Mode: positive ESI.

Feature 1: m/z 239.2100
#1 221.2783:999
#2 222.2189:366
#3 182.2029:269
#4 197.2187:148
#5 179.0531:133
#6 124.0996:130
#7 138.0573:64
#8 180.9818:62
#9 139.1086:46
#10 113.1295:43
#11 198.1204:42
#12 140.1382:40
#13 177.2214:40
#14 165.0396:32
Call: Composition C14H27N2O+; not identified further. A better scan would help confirm this. Some main peaks are unassigned, so the spectrum may be mixed. tR 0.7 min.

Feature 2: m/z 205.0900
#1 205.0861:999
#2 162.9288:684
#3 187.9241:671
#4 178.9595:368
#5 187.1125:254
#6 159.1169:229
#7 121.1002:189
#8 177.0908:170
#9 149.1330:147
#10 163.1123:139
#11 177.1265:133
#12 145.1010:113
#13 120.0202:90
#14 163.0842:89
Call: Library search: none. No confident formula. By mass alone: 145.1010 C11H13+. tR 1.8 min.

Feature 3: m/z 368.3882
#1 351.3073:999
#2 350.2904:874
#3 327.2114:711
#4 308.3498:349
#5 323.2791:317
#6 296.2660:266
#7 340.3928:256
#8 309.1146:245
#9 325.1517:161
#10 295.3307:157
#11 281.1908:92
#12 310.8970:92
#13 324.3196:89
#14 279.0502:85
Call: Ion formula probably C24H50NO+. Some main peaks are unassigned, so the spectrum may be mixed. tR 2.1 min.

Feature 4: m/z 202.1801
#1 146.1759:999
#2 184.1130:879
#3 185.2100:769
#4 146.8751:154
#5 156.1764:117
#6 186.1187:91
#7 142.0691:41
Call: Ion formula probably C11H24NO2+. Some main peaks are unassigned, so the spectrum may be mixed. tR 3.7 min.

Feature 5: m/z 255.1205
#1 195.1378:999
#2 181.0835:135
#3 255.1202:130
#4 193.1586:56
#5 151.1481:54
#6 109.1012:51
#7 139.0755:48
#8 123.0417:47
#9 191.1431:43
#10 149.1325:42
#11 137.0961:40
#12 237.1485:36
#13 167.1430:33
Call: Ion formula probably C13H19O5+. This spectrum alone may not be enough to confirm it. tR 4.0 min.

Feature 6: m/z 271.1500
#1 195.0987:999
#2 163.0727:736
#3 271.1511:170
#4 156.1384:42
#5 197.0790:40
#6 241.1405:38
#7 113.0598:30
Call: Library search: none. No confident formula. tR 4.1 min.

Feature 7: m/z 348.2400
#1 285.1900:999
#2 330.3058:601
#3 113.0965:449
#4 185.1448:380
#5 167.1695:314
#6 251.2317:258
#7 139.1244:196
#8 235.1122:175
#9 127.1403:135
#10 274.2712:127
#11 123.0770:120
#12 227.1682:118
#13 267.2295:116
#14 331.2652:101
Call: Ion formula probably C17H34NO6+. A better scan would help confirm this. Some main peaks are unassigned, so the spectrum may be mixed. tR 4.4 min.

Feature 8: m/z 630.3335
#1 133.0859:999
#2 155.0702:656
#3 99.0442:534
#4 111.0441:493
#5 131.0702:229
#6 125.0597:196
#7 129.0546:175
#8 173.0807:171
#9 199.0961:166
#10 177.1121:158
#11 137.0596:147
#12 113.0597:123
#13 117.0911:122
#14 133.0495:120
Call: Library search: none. Tentative formulas, best first: C27H52NO15+ (score 0.43, explains 100%). tR 4.5 min.

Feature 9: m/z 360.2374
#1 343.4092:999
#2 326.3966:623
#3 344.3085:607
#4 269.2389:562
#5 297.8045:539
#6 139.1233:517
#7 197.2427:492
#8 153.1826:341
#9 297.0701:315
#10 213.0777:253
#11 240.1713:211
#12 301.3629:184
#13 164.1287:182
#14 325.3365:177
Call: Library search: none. No confident formula. By mass alone: 164.1287 C7H18NO3+, 139.1233 C8H15N2+. tR 4.8 min.

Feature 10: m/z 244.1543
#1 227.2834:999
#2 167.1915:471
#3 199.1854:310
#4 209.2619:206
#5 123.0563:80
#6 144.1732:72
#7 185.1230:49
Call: Composition C12H22NO4+; not identified further. A better scan would help confirm this. Some main peaks are unassigned, so the spectrum may be mixed. tR 5.0 min.

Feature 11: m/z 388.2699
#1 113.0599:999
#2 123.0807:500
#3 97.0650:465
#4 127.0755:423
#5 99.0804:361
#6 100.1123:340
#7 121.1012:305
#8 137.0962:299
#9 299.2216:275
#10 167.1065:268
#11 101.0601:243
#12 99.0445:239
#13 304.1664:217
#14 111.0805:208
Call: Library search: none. Tentative formulas, best first: C20H38NO6+ (score 0.62, explains 96%). By mass alone: 121.1012 C9H13+, 100.1123 C6H14N+. tR 5.9 min.

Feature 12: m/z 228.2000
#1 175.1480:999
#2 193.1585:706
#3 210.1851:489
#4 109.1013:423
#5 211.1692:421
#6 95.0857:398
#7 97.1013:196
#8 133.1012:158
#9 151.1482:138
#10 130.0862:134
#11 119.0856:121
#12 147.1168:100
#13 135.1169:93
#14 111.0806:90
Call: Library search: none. No confident formula. tR 6.0 min.

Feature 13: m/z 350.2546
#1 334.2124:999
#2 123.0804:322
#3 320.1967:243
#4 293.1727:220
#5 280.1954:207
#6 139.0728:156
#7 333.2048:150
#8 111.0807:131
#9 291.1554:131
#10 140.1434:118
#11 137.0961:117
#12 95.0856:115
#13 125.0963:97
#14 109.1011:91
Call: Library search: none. No confident formula. By mass alone: 140.1434 C9H18N+, 109.1011 C8H13+, 95.0856 C7H11+. tR 6.1 min.

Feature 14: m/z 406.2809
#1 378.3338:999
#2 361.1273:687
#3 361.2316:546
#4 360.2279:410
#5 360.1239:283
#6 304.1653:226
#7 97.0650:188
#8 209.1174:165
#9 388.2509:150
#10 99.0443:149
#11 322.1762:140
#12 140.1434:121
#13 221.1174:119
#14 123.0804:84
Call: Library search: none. No confident formula. By mass alone: 140.1434 C9H18N+. tR 6.8 min.

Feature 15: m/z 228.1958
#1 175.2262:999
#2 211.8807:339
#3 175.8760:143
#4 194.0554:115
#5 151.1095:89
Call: Composition C13H26NO2+; not identified further. Some main peaks are unassigned, so the spectrum may be mixed. tR 7.1 min.

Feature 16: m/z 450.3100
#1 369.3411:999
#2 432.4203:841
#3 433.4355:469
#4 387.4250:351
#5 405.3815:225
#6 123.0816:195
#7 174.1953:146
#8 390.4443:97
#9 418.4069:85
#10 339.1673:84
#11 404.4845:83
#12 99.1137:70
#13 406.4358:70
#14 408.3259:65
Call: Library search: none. No confident formula. By mass alone: 174.1953 C9H24N3+, 123.0816 C8H11O+. tR 7.3 min.

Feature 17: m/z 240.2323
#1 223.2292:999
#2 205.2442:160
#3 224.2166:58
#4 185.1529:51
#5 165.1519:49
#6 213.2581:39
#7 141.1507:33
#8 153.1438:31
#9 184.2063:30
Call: Ion formula probably C15H30NO+. tR 7.3 min.

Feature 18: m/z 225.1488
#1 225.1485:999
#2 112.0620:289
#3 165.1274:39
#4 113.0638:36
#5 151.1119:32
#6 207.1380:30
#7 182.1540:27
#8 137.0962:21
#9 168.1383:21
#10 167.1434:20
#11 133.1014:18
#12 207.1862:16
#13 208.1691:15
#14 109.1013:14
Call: Ion formula probably C13H21O3+. tR 7.4 min.

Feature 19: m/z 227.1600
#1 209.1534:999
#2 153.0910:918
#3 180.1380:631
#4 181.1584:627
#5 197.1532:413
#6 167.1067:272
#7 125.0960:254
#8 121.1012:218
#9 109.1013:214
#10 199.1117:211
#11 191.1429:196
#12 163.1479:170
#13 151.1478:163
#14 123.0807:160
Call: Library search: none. No confident formula. tR 7.4 min.

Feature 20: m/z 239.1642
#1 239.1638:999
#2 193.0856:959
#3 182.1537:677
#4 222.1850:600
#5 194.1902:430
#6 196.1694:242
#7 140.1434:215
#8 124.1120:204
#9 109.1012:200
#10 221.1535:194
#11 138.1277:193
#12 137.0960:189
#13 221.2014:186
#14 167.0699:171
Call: Ion formula probably C14H23O3+. tR 7.7 min.

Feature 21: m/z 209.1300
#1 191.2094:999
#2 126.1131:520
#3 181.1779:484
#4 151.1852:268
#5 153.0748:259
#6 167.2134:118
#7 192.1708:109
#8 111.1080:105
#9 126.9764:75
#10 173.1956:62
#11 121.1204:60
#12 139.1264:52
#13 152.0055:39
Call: Ion formula probably C11H17N2O2+. A better scan would help confirm this. Some main peaks are unassigned, so the spectrum may be mixed. tR 8.3 min.

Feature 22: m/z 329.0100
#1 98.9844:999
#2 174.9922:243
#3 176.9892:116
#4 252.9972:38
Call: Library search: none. Tentative formulas, best first: C11H10ClN4O4S+ (score 0.18, explains 100%). tR 8.4 min.

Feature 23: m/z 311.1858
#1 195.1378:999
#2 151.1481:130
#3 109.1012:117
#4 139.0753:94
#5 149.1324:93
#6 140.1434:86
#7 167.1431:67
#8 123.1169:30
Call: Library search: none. Tentative formulas, best first: C18H23N4O+ (score 0.43, explains 91%); C17H27O5+ (score 0.26, explains 88%). By mass alone: 151.1481 C11H19+, 149.1324 C11H17+, 140.1434 C9H18N+, 109.1012 C8H13+. tR 8.5 min.

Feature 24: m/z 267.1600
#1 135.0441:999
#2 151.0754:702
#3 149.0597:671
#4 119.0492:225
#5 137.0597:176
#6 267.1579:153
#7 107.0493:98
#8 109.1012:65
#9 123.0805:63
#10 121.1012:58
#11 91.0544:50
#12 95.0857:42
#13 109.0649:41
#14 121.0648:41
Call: C15H23O4+; most likely C15H22O4 as [M+H]+. No structure assigned. tR 8.7 min.

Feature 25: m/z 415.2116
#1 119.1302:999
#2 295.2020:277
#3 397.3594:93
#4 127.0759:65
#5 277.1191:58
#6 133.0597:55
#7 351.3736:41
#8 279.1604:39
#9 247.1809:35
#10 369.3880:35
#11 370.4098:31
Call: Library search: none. Tentative formulas, best first: C25H27N4O2+ (score 0.13, explains 50%). By mass alone: 119.1302 C4H15N4+. tR 8.9 min.

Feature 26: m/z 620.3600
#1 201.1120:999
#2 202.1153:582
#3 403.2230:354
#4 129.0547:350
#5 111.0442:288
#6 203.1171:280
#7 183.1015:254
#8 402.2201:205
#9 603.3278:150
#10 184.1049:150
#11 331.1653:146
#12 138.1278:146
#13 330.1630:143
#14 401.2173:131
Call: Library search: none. No confident formula. By mass alone: 138.1278 C9H16N+. tR 9.6 min.

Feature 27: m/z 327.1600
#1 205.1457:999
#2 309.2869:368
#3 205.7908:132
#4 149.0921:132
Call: Composition C20H23O4+; not identified further. A better scan would help confirm this. Some main peaks are unassigned, so the spectrum may be mixed. tR 9.7 min.

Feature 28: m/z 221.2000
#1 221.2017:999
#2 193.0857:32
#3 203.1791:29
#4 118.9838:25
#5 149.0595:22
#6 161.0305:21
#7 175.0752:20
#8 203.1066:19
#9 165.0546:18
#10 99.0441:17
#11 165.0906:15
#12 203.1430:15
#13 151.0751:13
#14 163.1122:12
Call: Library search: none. No confident formula. tR 9.8 min.

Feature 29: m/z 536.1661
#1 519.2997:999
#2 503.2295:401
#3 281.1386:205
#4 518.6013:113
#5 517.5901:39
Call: Reads as siloxane background ion. A better scan would help confirm this. tR 10.3 min.

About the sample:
Species: Homo sapiens
Acquired on: LTQ Orbitrap Velos
Sample metadata: treatment: icMERS-CoV infection; time: 0 h; method: lipidomics LC-MS/MS positive mode, HSS T3 column, LTQ Orbitrap Velos; material: primary human airway epithelial cells
Study: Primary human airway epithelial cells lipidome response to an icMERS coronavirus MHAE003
